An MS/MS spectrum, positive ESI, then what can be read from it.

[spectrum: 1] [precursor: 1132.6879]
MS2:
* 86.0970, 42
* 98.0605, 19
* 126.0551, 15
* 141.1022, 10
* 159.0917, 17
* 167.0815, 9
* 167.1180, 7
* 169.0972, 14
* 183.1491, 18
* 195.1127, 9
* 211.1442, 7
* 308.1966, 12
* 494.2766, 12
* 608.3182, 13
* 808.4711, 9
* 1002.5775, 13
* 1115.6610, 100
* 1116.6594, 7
Neutral losses: NH3 to 1115.6610. Small ions: 169.0972 C8H13N2O2+, 167.1180 C9H15N2O+, 167.0815 C8H11N2O2+, 159.0917 C10H11N2+, 141.1022 C7H13N2O+, 126.0551 C6H8NO2+, 98.0605 C5H8NO+, 86.0970 C5H12N+. No formula scored well. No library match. CE 27.5.

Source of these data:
Study organism: Leonurus japonicus
Acquired on: Q Exactive
Data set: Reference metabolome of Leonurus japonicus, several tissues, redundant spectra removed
